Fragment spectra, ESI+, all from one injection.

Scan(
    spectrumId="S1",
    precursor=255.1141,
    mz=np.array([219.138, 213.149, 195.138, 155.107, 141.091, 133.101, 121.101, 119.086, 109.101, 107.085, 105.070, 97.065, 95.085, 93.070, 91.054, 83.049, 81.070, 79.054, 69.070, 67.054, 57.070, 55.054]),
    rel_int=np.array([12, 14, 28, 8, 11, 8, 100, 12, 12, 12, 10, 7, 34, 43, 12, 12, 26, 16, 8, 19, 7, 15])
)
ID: Small ions: 155.107 C9H15O2+, 141.091 C8H13O2+, 133.101 C10H13+, 121.101 C9H13+, 119.086 C9H11+, 109.101 C8H13+, 107.085 C8H11+, 105.070 C8H9+, 97.065 C6H9O+, 95.085 C7H11+, 93.070 C7H9+, 91.054 C7H7+, 83.049 C5H7O+, 81.070 C6H9+, 79.054 C6H7+, 69.070 C5H9+, 67.054 C5H7+, 57.070 C4H9+, 55.054 C4H7+. Formula candidates: C14H20ClO2+, score 0.18. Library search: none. tR 4.7 min.

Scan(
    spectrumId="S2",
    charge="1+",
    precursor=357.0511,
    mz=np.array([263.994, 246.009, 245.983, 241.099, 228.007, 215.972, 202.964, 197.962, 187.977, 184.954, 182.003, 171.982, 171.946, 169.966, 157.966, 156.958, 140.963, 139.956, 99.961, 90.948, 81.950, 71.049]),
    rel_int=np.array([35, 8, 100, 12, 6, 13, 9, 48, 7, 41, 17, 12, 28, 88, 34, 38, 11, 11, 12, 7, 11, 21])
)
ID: Likely inorganic or metal-containing ion. (p = 0.65). tR 4.7 min.

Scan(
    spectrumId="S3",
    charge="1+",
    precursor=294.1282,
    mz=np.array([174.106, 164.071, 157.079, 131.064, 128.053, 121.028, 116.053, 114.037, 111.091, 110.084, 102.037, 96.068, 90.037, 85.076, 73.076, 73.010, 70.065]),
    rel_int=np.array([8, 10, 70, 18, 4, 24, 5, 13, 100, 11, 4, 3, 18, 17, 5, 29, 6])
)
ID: Small ions: 111.091 C6H11N2+, 85.076 C4H9N2+, 70.065 C4H8N+. Formula candidates: C14H20N3O2S+, score 0.25. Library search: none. tR 4.9 min.

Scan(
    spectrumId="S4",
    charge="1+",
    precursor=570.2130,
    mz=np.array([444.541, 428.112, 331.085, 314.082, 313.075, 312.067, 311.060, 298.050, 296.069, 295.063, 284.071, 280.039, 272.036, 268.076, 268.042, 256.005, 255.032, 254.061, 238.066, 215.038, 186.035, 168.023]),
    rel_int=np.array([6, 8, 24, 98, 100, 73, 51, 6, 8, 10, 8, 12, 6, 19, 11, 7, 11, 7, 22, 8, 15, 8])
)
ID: Formula candidates: C25H36N3O10S+, score 0.14. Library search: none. tR 4.1 min.

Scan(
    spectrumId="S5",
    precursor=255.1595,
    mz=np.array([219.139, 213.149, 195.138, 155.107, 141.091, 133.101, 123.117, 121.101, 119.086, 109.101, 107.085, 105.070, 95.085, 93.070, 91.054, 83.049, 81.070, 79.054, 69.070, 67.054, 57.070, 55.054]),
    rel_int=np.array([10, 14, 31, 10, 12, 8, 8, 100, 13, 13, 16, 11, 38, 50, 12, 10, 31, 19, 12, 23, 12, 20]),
    label=["", "", "C12H19O2+ (loss of C2H4O2)", "C9H15O2+", "C8H13O2+", "C10H13+", "C9H15+", "C9H13+", "C9H11+", "C8H13+", "C8H11+", "C8H9+", "C7H11+", "C7H9+", "C7H7+", "C5H7O+", "C6H9+", "C6H7+", "C5H9+", "C5H7+", "C4H9+", "C4H7+"]
)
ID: Ion C14H23O4+, likely [M+H]+ of C14H22O4; structure open. (p = 0.80). tR 4.5 min.

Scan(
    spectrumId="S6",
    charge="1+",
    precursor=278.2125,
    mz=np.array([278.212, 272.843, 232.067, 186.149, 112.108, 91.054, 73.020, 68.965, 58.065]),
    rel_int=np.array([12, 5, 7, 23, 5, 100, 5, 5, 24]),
    label=["C17H28NO2+ precursor", "", "", "C10H20NO2+ (loss of C7H8)", "", "C7H7+", "", "", "C3H8N+"]
)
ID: Ion C17H28NO2+, likely [M]+ of C17H28NO2; structure open. (p = 0.90). tR 4.5 min.
Possible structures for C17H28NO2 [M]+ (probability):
  24% C[N+](C)(CCCCCCCC(=O)O)Cc1ccccc1 (in silico)
  76% other

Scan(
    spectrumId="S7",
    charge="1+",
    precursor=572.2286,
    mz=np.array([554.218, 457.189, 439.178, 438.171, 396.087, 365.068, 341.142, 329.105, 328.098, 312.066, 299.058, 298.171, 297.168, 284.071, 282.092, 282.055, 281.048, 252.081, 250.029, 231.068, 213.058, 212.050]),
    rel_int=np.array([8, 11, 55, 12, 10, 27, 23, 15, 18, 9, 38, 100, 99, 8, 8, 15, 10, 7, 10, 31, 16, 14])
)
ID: Formula candidates: C25H38N3O10S+, score 0.34. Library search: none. tR 4.6 min.

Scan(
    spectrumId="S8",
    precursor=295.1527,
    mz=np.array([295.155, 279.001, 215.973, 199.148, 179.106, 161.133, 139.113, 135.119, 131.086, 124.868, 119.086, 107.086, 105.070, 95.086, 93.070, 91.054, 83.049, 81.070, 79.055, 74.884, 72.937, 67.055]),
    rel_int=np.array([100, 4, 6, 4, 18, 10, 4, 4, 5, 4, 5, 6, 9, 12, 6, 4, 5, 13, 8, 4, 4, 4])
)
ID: Small ions: 119.086 C9H11+, 105.070 C8H9+, 95.086 C7H11+, 93.070 C7H9+, 91.054 C7H7+, 83.049 C5H7O+, 81.070 C6H9+, 79.055 C6H7+, 67.055 C5H7+. No confident formula. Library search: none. tR 4.5 min.

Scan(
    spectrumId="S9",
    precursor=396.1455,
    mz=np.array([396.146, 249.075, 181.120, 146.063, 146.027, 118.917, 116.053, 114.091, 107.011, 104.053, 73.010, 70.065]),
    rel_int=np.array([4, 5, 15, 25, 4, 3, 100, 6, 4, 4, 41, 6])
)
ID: Small ions: 114.091 C6H12NO+, 70.065 C4H8N+. Formula candidates: C17H27NNaO6S+, score 0.14. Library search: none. tR 4.5 min.

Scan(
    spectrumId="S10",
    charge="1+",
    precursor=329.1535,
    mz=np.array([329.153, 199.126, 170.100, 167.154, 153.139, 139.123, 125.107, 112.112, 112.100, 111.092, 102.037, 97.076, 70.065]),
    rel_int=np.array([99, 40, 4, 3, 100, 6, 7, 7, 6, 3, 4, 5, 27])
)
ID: Formula candidates: C15H25N2O4S+, score 0.74. If right, neutral C15H24N2O4S, [M+H]+. Assuming C15H25N2O4S+: fragment formulas: 199.126 C10H19N2S+, 170.100 C9H16NS+, 153.139 C9H17N2+, 139.123 C8H15N2+, 125.107 C7H13N2+, 112.112 C7H14N+, 102.037 C4H8NS+, 97.076 C5H9N2+, 70.065 C4H8N+. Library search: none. tR 4.1 min.

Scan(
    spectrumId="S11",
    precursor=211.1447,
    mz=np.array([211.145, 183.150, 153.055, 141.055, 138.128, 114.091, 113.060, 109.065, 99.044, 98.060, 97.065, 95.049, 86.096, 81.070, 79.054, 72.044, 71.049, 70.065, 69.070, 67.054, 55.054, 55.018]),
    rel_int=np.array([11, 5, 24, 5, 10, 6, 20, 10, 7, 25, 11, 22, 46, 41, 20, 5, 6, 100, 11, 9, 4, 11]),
    label=["C11H19N2O2+ precursor", "C10H19N2O+ (loss of CO)", "", "", "C9H16N+ (loss of C2H3NO2)", "C6H12NO+ (loss of C5H7NO)", "C6H9O2+ (loss of C5H10N2)", "C7H9O+", "C5H7O2+", "C5H8NO+", "C6H9O+", "C6H7O+", "C5H12N+", "C6H9+", "C6H7+", "C3H6NO+", "C4H7O+", "C4H8N+", "C5H9+", "C5H7+", "C4H7+", "C3H3O+"]
)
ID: Likely Cyclo(proline-leucine), CC(C)CC1NC(=O)C2CCCN2C1=O or a close isomer (C11H18N2O2, [M+H]+). Class: Carboxylic acids and derivatives. (p = 0.77). tR 4.5 min.
Possible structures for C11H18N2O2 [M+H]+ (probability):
  77% Cyclo(proline-leucine), CC(C)CC1NC(=O)C2CCCN2C1=O
  23% other

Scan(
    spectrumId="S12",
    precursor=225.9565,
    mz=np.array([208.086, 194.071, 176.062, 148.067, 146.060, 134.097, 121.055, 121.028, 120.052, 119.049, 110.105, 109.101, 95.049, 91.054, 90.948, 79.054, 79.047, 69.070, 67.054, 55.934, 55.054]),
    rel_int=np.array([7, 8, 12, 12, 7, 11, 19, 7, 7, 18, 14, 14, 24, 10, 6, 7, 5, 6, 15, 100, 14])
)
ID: No confident formula. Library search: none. tR 4.8 min.

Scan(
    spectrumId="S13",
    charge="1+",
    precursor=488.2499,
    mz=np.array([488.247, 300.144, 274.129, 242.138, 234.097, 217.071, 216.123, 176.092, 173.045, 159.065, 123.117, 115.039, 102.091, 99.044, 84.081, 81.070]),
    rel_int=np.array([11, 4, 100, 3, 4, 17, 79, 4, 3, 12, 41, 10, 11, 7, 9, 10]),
    label=["C23H38NO10+ precursor", "", "C12H20NO6+", "", "C9H16NO6+", "C9H13O6+", "C10H18NO4+", "", "", "C7H11O4+", "C9H15+", "C5H7O3+", "C5H12NO+", "C5H7O2+", "C5H10N+", "C6H9+"]
)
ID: Tentative composition C23H38NO10+. (p = 0.69). tR 4.9 min.

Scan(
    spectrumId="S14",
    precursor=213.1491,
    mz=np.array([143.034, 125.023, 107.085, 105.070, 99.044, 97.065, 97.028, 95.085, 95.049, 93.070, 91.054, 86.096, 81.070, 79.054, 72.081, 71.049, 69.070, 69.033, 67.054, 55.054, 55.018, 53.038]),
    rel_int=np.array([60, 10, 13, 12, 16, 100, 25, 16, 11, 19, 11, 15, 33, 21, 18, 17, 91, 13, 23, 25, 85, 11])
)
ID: Small ions: 107.085 C8H11+, 99.044 C5H7O2+, 97.065 C6H9O+, 97.028 C5H5O2+, 95.085 C7H11+, 95.049 C6H7O+, 93.070 C7H9+, 81.070 C6H9+, 79.054 C6H7+, 71.049 C4H7O+, 69.070 C5H9+, 69.033 C4H5O+, 67.054 C5H7+, 55.054 C4H7+, 55.018 C3H3O+, 53.038 C4H5+. No confident formula. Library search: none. tR 4.7 min.

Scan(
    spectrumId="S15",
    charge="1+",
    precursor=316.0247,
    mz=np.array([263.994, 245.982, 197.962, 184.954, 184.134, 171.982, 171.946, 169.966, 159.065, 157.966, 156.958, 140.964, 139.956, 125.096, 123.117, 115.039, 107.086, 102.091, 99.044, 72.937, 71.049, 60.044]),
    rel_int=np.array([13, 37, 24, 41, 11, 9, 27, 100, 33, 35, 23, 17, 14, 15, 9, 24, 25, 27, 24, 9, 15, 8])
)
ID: Precursor loses C6H10O4 to 169.966. Small ions: 115.039 C5H7O3+, 107.086 C8H11+, 102.091 C5H12NO+, 99.044 C5H7O2+, 71.049 C4H7O+, 60.044 C2H6NO+. No confident formula. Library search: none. tR 4.5 min.

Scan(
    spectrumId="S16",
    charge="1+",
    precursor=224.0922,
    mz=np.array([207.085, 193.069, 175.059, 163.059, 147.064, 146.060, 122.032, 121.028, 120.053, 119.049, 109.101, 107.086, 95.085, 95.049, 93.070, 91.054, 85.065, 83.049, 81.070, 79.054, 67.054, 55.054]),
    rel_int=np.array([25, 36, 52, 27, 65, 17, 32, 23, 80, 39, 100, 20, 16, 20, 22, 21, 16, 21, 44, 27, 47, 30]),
    label=["", "", "", "", "", "C9H8NO+ (loss of C2H6O3)", "", "C7H5O2+", "", "C8H7O+", "C8H13+", "C8H11+", "C7H11+", "C6H7O+", "C7H9+", "C7H7+", "C5H9O+", "C5H7O+", "C6H9+", "C6H7+", "C5H7+", "C4H7+"]
)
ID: Tentative composition C11H14NO4+. (p = 0.65). tR 4.8 min.

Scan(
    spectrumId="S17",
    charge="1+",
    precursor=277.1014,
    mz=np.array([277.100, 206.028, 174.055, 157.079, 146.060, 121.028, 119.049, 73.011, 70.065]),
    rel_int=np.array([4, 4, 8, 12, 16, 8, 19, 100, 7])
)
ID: Formula candidates: C14H17N2O2S+, score 0.89. If right, neutral C14H16N2O2S, [M+H]+. Assuming C14H17N2O2S+: fragments: 174.055 C10H8NO2+, 157.079 C7H13N2S+, 146.060 C9H8NO+, 121.028 C7H5O2+, 119.049 C8H7O+, 73.011 C3H5S+, 70.065 C4H8N+. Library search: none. tR 4.9 min.

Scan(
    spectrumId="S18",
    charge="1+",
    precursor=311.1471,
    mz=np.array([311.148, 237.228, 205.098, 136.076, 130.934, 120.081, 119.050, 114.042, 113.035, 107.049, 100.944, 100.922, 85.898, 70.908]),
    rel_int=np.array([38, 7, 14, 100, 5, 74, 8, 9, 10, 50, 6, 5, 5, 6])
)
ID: Small ions: 136.076 C8H10NO+, 120.081 C8H10N+, 113.035 C4H5N2O2+, 107.049 C7H7O+. Formula candidates: C12H19N6O4+, score 0.35. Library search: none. tR 4.3 min.

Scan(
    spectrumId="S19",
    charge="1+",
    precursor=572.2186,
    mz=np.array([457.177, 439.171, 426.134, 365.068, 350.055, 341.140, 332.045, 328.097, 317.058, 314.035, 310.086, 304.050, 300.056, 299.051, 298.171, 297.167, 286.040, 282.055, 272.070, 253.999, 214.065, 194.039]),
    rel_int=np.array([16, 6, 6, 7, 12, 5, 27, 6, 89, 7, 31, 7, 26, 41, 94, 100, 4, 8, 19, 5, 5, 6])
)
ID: No confident formula. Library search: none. tR 4.5 min.

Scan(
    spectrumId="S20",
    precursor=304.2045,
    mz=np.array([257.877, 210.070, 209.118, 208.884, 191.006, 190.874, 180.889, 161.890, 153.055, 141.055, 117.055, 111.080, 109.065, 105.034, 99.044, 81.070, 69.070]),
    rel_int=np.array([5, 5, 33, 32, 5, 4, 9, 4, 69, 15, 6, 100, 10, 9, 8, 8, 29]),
    label=["", "", "C13H16NNa+•", "", "", "", "", "", "C9H8NNa+•", "C8H8NNa+•", "", "", "", "", "", "C6H9+", "C5H9+"]
)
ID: Composition C20H27NNa+; not identified further. Another ion of the same compound would help confirm this. (p = 0.92). tR 5.0 min.

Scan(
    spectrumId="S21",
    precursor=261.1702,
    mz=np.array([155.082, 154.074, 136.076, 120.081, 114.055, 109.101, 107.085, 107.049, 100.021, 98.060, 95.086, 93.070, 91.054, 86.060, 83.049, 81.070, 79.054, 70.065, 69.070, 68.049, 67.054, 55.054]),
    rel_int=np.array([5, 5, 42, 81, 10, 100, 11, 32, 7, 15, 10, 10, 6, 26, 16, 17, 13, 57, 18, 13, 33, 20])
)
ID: Small ions: 136.076 C8H10NO+, 120.081 C8H10N+, 109.101 C8H13+, 98.060 C5H8NO+, 95.086 C7H11+, 86.060 C4H8NO+, 83.049 C5H7O+, 81.070 C6H9+, 70.065 C4H8N+, 69.070 C5H9+, 68.049 C4H6N+, 67.054 C5H7+, 55.054 C4H7+. No confident formula. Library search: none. tR 4.3 min.

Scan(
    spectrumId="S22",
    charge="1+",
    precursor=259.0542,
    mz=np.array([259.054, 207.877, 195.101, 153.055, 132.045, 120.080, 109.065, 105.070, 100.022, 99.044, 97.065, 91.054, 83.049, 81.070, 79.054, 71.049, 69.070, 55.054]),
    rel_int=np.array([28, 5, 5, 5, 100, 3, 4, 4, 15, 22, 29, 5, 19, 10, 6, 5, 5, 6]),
    label=["C13H11N2O2S+ precursor", "", "", "", "C8H6NO+", "", "", "", "C4H6NS+", "C5H7O2+", "", "C7H7+", "C5H7O+", "", "C6H7+", "", "", ""]
)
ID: Tentative composition C13H11N2O2S+. (p = 0.67). tR 4.2 min.

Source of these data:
Organism or sample type: Streptomyces coelicolor
Instrument: Orbitrap ID-X
Preparation in this study: Culture extracts made by butanol extraction, XAD resin adsorption or methanol pellet extraction; non-targeted LC-MS/MS on an Orbitrap ID-X.
Extract: ethyl acetate
Method: Orbitrap ID-X LC-MS/MS
Title: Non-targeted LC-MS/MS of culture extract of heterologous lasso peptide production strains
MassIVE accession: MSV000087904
